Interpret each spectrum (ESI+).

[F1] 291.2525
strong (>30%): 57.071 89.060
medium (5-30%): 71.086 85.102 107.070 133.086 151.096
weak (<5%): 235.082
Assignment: Tentatively 2-[2-(2-decoxyethoxy)ethoxy]ethanol, CCCCCCCCCCOCCOCCOCCO or a related isomer (C16H34O4, [M+H]+). RT = 4471 s.
Chance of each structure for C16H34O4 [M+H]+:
2-[2-(2-decoxyethoxy)ethoxy]ethanol, CCCCCCCCCCOCCOCCOCCO: 53%
2-[2-(2-decan-2-yloxyethoxy)ethoxy]ethanol, CCCCCCCCC(C)OCCOCCOCCO: 4%
something else: 43%
Peak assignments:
57.071 = C4H9+
71.086 = C5H11+
85.102 = C6H13+
107.070 = C4H11O3+
151.096 = C6H15O4+

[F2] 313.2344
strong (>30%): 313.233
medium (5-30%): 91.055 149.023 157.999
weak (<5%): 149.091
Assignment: Tentatively 2-[2-(2-decoxyethoxy)ethoxy]ethanol, CCCCCCCCCCOCCOCCOCCO or a related isomer (C16H34O4, [M+Na]+). This ion alone may not settle the call. RT = 4469 s.
Peak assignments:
91.055 = C7H7+
313.233 = C16H34NaO4+ precursor

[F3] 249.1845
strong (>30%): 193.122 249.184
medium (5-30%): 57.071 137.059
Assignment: Likely 3',5'-Bis(tert-butyl)-4'-hydroxyacetophenone, CC(=O)c1cc(C(C)(C)C)c(O)c(C(C)(C)C)c1 (C16H24O2, [M+H]+). RT = 4466 s.
Chance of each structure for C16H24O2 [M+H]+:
3',5'-Bis(tert-butyl)-4'-hydroxyacetophenone, CC(=O)c1cc(C(C)(C)C)c(O)c(C(C)(C)C)c1: 76%
1-(3,5-ditert-butyl-2-hydroxyphenyl)ethanone, CC(=O)c1cc(C(C)(C)C)cc(C(C)(C)C)c1O: 3%
7-tert-butyl-2,2,8-trimethyl-3,4-dihydrochromen-6-ol, Cc1c2c(cc(O)c1C(C)(C)C)CCC(C)(C)O2: 3%
something else: 18%
Peak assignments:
57.071 = C4H9+ (*C(C)(C)C)
137.059 = C8H9O2+
193.122 = C12H17O2+ (*c1cc(C(C)=O)cc(C(C)(C)C)c1O)
249.184 = C16H25O2+ precursor

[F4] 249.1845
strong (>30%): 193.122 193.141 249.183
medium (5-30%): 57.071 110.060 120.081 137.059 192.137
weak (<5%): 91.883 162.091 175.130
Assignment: C16H25O2+; most likely C16H24O2 as [M+H]+. No structure assigned. A better scan would help confirm this. RT = 4472 s.
Chance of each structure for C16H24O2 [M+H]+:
3',5'-Bis(tert-butyl)-4'-hydroxyacetophenone, CC(=O)c1cc(C(C)(C)C)c(O)c(C(C)(C)C)c1: 13%
something else: 87%
Peak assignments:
57.071 = C4H9+
137.059 = C8H9O2+
193.122 = C12H17O2+ (loss of C4H8)
249.183 = C16H25O2+ precursor

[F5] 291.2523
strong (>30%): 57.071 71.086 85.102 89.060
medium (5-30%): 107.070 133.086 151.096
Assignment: Tentatively 2-[2-(2-decoxyethoxy)ethoxy]ethanol, CCCCCCCCCCOCCOCCOCCO or a related isomer (C16H34O4, [M+H]+). RT = 4473 s.
Chance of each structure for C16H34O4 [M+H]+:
2-[2-(2-decoxyethoxy)ethoxy]ethanol, CCCCCCCCCCOCCOCCOCCO: 54%
2-[2-(2-decan-2-yloxyethoxy)ethoxy]ethanol, CCCCCCCCC(C)OCCOCCOCCO: 4%
something else: 42%
Peak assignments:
57.071 = C4H9+
71.086 = C5H11+
85.102 = C6H13+
107.070 = C4H11O3+
151.096 = C6H15O4+

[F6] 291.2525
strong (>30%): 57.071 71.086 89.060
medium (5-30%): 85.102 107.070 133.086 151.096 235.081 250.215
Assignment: Tentatively 2-[2-(2-decoxyethoxy)ethoxy]ethanol, CCCCCCCCCCOCCOCCOCCO or a related isomer (C16H34O4, [M+H]+). RT = 4469 s.
Chance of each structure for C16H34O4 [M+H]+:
2-[2-(2-decoxyethoxy)ethoxy]ethanol, CCCCCCCCCCOCCOCCOCCO: 53%
2-[2-(2-decan-2-yloxyethoxy)ethoxy]ethanol, CCCCCCCCC(C)OCCOCCOCCO: 4%
something else: 43%
Peak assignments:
57.071 = C4H9+
71.086 = C5H11+
85.102 = C6H13+
107.070 = C4H11O3+
151.096 = C6H15O4+

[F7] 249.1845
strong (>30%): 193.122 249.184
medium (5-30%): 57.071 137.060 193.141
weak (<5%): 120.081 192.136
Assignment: Likely 3',5'-Bis(tert-butyl)-4'-hydroxyacetophenone, CC(=O)c1cc(C(C)(C)C)c(O)c(C(C)(C)C)c1 (C16H24O2, [M+H]+). RT = 4468 s.
Chance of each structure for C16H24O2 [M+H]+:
3',5'-Bis(tert-butyl)-4'-hydroxyacetophenone, CC(=O)c1cc(C(C)(C)C)c(O)c(C(C)(C)C)c1: 74%
1-(3,5-ditert-butyl-2-hydroxyphenyl)ethanone, CC(=O)c1cc(C(C)(C)C)cc(C(C)(C)C)c1O: 3%
7-tert-butyl-2,2,8-trimethyl-3,4-dihydrochromen-6-ol, Cc1c2c(cc(O)c1C(C)(C)C)CCC(C)(C)O2: 3%
something else: 20%
Peak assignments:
57.071 = C4H9+ (*C(C)(C)C)
137.060 = C8H9O2+
193.122 = C12H17O2+ (*c1cc(C(C)=O)cc(C(C)(C)C)c1O)
249.184 = C16H25O2+ precursor

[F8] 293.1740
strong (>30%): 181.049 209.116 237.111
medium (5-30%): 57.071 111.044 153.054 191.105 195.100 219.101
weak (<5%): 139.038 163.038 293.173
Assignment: C17H25O4+; most likely C17H24O4 as [M+H]+. No structure assigned. RT = 4475 s.
Peak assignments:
57.071 = C4H9+
111.044 = C6H7O2+
139.038 = C7H7O3+
153.054 = C8H9O3+
163.038 = C9H7O3+
181.049 = C9H9O4+
191.105 = C12H15O2+
195.100 = C11H15O3+ (loss of C6H10O)
209.116 = C12H17O3+ (loss of C5H8O)
219.101 = C13H15O3+ (loss of C4H10O)
237.111 = C13H17O4+ (loss of C4H8)
293.173 = C17H25O4+ precursor

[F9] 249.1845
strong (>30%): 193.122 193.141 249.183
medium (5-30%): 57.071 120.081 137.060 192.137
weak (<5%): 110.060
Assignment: C16H25O2+; most likely C16H24O2 as [M+H]+. No structure assigned. A better scan would help confirm this. RT = 4471 s.
Chance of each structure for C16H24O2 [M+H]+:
3',5'-Bis(tert-butyl)-4'-hydroxyacetophenone, CC(=O)c1cc(C(C)(C)C)c(O)c(C(C)(C)C)c1: 13%
something else: 87%
Peak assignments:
57.071 = C4H9+
137.060 = C8H9O2+
193.122 = C12H17O2+ (loss of C4H8)
249.183 = C16H25O2+ precursor

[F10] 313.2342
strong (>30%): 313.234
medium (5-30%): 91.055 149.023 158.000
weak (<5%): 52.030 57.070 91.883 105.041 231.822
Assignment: Composition C16H34NaO4+; not identified further. This ion alone may not settle the call. RT = 4470 s

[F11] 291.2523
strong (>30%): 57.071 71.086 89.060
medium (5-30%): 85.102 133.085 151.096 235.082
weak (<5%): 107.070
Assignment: Tentatively 2-[2-(2-decoxyethoxy)ethoxy]ethanol, CCCCCCCCCCOCCOCCOCCO or a related isomer (C16H34O4, [M+H]+). Likely class: Organooxygen compounds. RT = 4470 s.
Chance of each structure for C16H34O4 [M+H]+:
2-[2-(2-decoxyethoxy)ethoxy]ethanol, CCCCCCCCCCOCCOCCOCCO: 54%
2-[2-(2-decan-2-yloxyethoxy)ethoxy]ethanol, CCCCCCCCC(C)OCCOCCOCCO: 4%
something else: 42%
Peak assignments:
57.071 = C4H9+
71.086 = C5H11+
85.102 = C6H13+
107.070 = C4H11O3+
151.096 = C6H15O4+

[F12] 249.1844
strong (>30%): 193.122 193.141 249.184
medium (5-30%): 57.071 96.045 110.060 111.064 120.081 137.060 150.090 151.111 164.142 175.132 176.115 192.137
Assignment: Ion formula probably C16H25O2+. RT = 4475 s

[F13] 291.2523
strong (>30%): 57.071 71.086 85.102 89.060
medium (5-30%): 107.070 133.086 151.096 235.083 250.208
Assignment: Tentatively 2-[2-(2-decoxyethoxy)ethoxy]ethanol, CCCCCCCCCCOCCOCCOCCO or a related isomer (C16H34O4, [M+H]+). Likely class: Organooxygen compounds. RT = 4477 s.
Chance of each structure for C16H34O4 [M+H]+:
2-[2-(2-decoxyethoxy)ethoxy]ethanol, CCCCCCCCCCOCCOCCOCCO: 53%
2-[2-(2-decan-2-yloxyethoxy)ethoxy]ethanol, CCCCCCCCC(C)OCCOCCOCCO: 4%
something else: 43%
Peak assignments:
57.071 = C4H9+
71.086 = C5H11+
85.102 = C6H13+
107.070 = C4H11O3+
151.096 = C6H15O4+

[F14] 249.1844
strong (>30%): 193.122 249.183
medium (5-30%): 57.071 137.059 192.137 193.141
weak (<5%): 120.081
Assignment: C16H25O2+; most likely C16H24O2 as [M+H]+. No structure assigned. A better scan would help confirm this. RT = 4470 s.
Chance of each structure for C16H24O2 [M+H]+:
3',5'-Bis(tert-butyl)-4'-hydroxyacetophenone, CC(=O)c1cc(C(C)(C)C)c(O)c(C(C)(C)C)c1: 13%
something else: 87%
Peak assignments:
57.071 = C4H9+
137.059 = C8H9O2+
193.122 = C12H17O2+ (loss of C4H8)
249.183 = C16H25O2+ precursor

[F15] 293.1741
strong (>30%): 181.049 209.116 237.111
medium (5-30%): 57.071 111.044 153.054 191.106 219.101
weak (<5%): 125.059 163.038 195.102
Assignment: C17H25O4+; most likely C17H24O4 as [M+H]+. No structure assigned. RT = 4470 s.
Peak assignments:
57.071 = C4H9+
111.044 = C6H7O2+
125.059 = C7H9O2+
153.054 = C8H9O3+
163.038 = C9H7O3+
181.049 = C9H9O4+
191.106 = C12H15O2+
195.102 = C11H15O3+ (loss of C6H10O)
209.116 = C12H17O3+ (loss of C5H8O)
219.101 = C13H15O3+ (loss of C4H10O)
237.111 = C13H17O4+ (loss of C4H8)

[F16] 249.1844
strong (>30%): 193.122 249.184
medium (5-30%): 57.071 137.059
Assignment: Likely 3',5'-Bis(tert-butyl)-4'-hydroxyacetophenone, CC(=O)c1cc(C(C)(C)C)c(O)c(C(C)(C)C)c1 (C16H24O2, [M+H]+). RT = 4467 s.
Chance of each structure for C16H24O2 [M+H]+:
3',5'-Bis(tert-butyl)-4'-hydroxyacetophenone, CC(=O)c1cc(C(C)(C)C)c(O)c(C(C)(C)C)c1: 76%
1-(3,5-ditert-butyl-2-hydroxyphenyl)ethanone, CC(=O)c1cc(C(C)(C)C)cc(C(C)(C)C)c1O: 3%
7-tert-butyl-2,2,8-trimethyl-3,4-dihydrochromen-6-ol, Cc1c2c(cc(O)c1C(C)(C)C)CCC(C)(C)O2: 3%
something else: 18%
Peak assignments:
57.071 = C4H9+ (*C(C)(C)C)
137.059 = C8H9O2+
193.122 = C12H17O2+ (*c1cc(C(C)=O)cc(C(C)(C)C)c1O)
249.184 = C16H25O2+ precursor

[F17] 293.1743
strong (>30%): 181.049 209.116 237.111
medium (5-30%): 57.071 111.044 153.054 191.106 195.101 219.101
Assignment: C17H25O4+; most likely C17H24O4 as [M+H]+. No structure assigned. RT = 4471 s.
Peak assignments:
57.071 = C4H9+
111.044 = C6H7O2+
153.054 = C8H9O3+
181.049 = C9H9O4+
191.106 = C12H15O2+
195.101 = C11H15O3+ (loss of C6H10O)
209.116 = C12H17O3+ (loss of C5H8O)
219.101 = C13H15O3+ (loss of C4H10O)
237.111 = C13H17O4+ (loss of C4H8)

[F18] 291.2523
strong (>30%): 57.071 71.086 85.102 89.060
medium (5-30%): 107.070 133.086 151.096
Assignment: Tentatively 2-[2-(2-decoxyethoxy)ethoxy]ethanol, CCCCCCCCCCOCCOCCOCCO or a related isomer (C16H34O4, [M+H]+). RT = 4472 s.
Chance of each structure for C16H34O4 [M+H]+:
2-[2-(2-decoxyethoxy)ethoxy]ethanol, CCCCCCCCCCOCCOCCOCCO: 54%
2-[2-(2-decan-2-yloxyethoxy)ethoxy]ethanol, CCCCCCCCC(C)OCCOCCOCCO: 4%
something else: 42%
Peak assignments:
57.071 = C4H9+
71.086 = C5H11+
85.102 = C6H13+
107.070 = C4H11O3+
151.096 = C6H15O4+

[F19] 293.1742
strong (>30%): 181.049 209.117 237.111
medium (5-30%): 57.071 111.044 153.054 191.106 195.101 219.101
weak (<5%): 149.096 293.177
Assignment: C17H25O4+; most likely C17H24O4 as [M+H]+. No structure assigned. RT = 4469 s.
Peak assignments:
57.071 = C4H9+
111.044 = C6H7O2+
149.096 = C10H13O+
153.054 = C8H9O3+
181.049 = C9H9O4+
191.106 = C12H15O2+
195.101 = C11H15O3+ (loss of C6H10O)
209.117 = C12H17O3+ (loss of C5H8O)
219.101 = C13H15O3+ (loss of C4H10O)
237.111 = C13H17O4+ (loss of C4H8)
293.177 = C17H25O4+ precursor

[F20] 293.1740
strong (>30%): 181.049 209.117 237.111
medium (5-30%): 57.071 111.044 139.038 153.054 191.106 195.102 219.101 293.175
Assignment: C17H25O4+; most likely C17H24O4 as [M+H]+. No structure assigned. RT = 4467 s.
Peak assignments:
57.071 = C4H9+
111.044 = C6H7O2+
139.038 = C7H7O3+
153.054 = C8H9O3+
181.049 = C9H9O4+
191.106 = C12H15O2+
195.102 = C11H15O3+ (loss of C6H10O)
209.117 = C12H17O3+ (loss of C5H8O)
219.101 = C13H15O3+ (loss of C4H10O)
237.111 = C13H17O4+ (loss of C4H8)
293.175 = C17H25O4+ precursor

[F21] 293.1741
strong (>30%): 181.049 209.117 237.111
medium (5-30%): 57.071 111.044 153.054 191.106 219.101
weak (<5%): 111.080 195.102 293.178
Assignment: C17H25O4+; most likely C17H24O4 as [M+H]+. No structure assigned. RT = 4472 s.
Peak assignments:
57.071 = C4H9+
111.044 = C6H7O2+
111.080 = C7H11O+
153.054 = C8H9O3+
181.049 = C9H9O4+
191.106 = C12H15O2+
195.102 = C11H15O3+ (loss of C6H10O)
209.117 = C12H17O3+ (loss of C5H8O)
219.101 = C13H15O3+ (loss of C4H10O)
237.111 = C13H17O4+ (loss of C4H8)

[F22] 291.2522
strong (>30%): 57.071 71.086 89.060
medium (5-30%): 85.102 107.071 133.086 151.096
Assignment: Tentatively 2-[2-(2-decoxyethoxy)ethoxy]ethanol, CCCCCCCCCCOCCOCCOCCO or a related isomer (C16H34O4, [M+H]+). Likely class: Organooxygen compounds. RT = 4474 s.
Chance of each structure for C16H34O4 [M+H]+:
2-[2-(2-decoxyethoxy)ethoxy]ethanol, CCCCCCCCCCOCCOCCOCCO: 54%
2-[2-(2-decan-2-yloxyethoxy)ethoxy]ethanol, CCCCCCCCC(C)OCCOCCOCCO: 4%
something else: 42%
Peak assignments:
57.071 = C4H9+
71.086 = C5H11+
85.102 = C6H13+
107.071 = C4H11O3+
151.096 = C6H15O4+

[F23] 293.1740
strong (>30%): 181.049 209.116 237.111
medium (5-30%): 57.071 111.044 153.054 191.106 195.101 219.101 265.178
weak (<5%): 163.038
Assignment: C17H25O4+; most likely C17H24O4 as [M+H]+. No structure assigned. RT = 4474 s.
Peak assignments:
57.071 = C4H9+
111.044 = C6H7O2+
153.054 = C8H9O3+
163.038 = C9H7O3+
181.049 = C9H9O4+
191.106 = C12H15O2+
195.101 = C11H15O3+ (loss of C6H10O)
209.116 = C12H17O3+ (loss of C5H8O)
219.101 = C13H15O3+ (loss of C4H10O)
237.111 = C13H17O4+ (loss of C4H8)
265.178 = C16H25O3+ (loss of CO)

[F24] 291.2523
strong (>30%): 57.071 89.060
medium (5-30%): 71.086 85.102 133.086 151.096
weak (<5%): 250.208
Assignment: Tentatively 2-[2-(2-decoxyethoxy)ethoxy]ethanol, CCCCCCCCCCOCCOCCOCCO or a related isomer (C16H34O4, [M+H]+). Likely class: Organooxygen compounds. RT = 4476 s.
Chance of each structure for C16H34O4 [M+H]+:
2-[2-(2-decoxyethoxy)ethoxy]ethanol, CCCCCCCCCCOCCOCCOCCO: 53%
2-[2-(2-decan-2-yloxyethoxy)ethoxy]ethanol, CCCCCCCCC(C)OCCOCCOCCO: 4%
something else: 43%
Peak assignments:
57.071 = C4H9+
71.086 = C5H11+
85.102 = C6H13+
151.096 = C6H15O4+

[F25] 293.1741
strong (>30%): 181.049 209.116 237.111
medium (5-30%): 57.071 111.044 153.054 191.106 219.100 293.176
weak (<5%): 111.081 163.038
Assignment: C17H25O4+; most likely C17H24O4 as [M+H]+. No structure assigned. RT = 4466 s.
Peak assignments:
57.071 = C4H9+
111.044 = C6H7O2+
111.081 = C7H11O+
153.054 = C8H9O3+
163.038 = C9H7O3+
181.049 = C9H9O4+
191.106 = C12H15O2+
209.116 = C12H17O3+ (loss of C5H8O)
219.100 = C13H15O3+ (loss of C4H10O)
237.111 = C13H17O4+ (loss of C4H8)
293.176 = C17H25O4+ precursor

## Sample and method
Sample origin: Streptomyces coelicolor
MS platform: Diones UltiMate 3000
Preparation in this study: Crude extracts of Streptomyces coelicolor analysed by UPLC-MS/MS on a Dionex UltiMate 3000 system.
Study: Streptomyces data August 2019
